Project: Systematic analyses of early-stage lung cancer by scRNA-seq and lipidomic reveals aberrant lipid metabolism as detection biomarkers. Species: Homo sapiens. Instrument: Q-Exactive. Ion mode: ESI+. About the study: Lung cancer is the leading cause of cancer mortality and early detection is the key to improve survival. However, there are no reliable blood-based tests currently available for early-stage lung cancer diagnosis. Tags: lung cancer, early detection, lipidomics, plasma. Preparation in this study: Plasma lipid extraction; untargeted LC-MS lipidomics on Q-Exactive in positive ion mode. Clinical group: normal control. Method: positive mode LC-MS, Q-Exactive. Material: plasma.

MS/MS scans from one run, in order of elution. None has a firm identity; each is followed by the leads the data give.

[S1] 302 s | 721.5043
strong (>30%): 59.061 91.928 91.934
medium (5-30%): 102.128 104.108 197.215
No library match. No confident formula. By mass alone: 104.108 C5H14NO+, 102.128 C6H16N+, 59.061 C2H7N2+.

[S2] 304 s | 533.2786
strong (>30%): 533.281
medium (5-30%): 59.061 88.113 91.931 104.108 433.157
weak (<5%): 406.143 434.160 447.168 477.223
Likely formula C35H36N2O3 ([M+H]+, ion C35H37N2O3+).
Candidates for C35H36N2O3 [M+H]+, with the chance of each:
  2-Anilino-3-methyl-6-(dibutylamino)fluoran, CCCCN(CCCC)c1ccc2c(c1)Oc1cc(C)c(Nc3ccccc3)cc1C21OC(=O)c2ccccc21, p=0.30
  CCCCN(CCCC)c1ccc2c(c1)Oc1cc(Nc3ccccc3)c(C)cc1C21OC(=O)c2ccccc21, p=0.04
  CCCCN(CCCC)c1ccc2c(c1)C1(OC(=O)c3ccccc31)c1cc(Nc3ccccc3)c(C)cc1O2, p=0.03
  not listed, p=0.63

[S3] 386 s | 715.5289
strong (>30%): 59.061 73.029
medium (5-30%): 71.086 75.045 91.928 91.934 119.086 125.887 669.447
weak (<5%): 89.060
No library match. No confident formula. By mass alone: 119.086 C9H11+, 75.045 C3H7O2+, 73.029 C3H5O2+, 71.086 C5H11+, 59.061 C2H7N2+.

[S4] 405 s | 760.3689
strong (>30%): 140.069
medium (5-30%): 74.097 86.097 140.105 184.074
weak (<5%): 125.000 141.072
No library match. No confident formula. By mass alone: 86.097 C5H12N+, 74.097 C4H12N+.

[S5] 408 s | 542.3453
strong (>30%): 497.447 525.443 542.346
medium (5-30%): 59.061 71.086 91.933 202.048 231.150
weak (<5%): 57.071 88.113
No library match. No confident formula. By mass alone: 88.113 C5H14N+, 71.086 C5H11+, 59.061 C2H7N2+, 57.071 C4H9+.

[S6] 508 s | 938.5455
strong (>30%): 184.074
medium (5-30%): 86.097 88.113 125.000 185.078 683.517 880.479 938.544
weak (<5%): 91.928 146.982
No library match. No confident formula. By mass alone: 88.113 C5H14N+, 86.097 C5H12N+.

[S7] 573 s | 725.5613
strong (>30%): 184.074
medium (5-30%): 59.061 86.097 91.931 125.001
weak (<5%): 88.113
Probably SM 36:4;O2, C41H77N2O6P, as [M+H]+.

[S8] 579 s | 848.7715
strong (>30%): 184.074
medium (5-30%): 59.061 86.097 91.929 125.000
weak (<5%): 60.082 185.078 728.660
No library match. No confident formula. By mass alone: 86.097 C5H12N+, 59.061 C2H7N2+.

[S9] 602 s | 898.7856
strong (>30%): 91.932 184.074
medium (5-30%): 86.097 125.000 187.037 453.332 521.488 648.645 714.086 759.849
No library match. No confident formula. By mass alone: 86.097 C5H12N+.

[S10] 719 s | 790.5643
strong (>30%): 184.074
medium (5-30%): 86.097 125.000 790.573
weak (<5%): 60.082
Tentatively the lipid PC 34:2;O2 (C42H80NO10P, [M+H]+).

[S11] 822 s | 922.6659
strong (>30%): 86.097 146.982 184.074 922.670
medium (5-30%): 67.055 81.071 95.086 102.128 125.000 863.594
Ion formula probably C54H94NNaO7P+. This ion alone may not settle the call.

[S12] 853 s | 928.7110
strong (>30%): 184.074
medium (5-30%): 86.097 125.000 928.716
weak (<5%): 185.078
Probably PC 48:6, C56H100NO8P, as [M+H-H2O]+.

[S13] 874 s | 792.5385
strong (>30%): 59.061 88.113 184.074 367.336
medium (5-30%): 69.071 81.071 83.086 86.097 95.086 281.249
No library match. No confident formula. By mass alone: 95.086 C7H11+, 88.113 C5H14N+, 86.097 C5H12N+, 83.086 C6H11+, 81.071 C6H9+, 69.071 C5H9+, 59.061 C2H7N2+.

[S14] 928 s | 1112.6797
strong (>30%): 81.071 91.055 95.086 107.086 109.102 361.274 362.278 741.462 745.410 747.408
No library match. No confident formula. By mass alone: 109.102 C8H13+, 107.086 C8H11+, 95.086 C7H11+, 91.055 C7H7+, 81.071 C6H9+. Possible markers: 91.055 (benzyl or tropylium).

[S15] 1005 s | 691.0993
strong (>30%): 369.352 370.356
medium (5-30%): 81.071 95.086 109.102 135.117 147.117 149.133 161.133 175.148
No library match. No confident formula. By mass alone: 109.102 C8H13+, 95.086 C7H11+, 81.071 C6H9+.
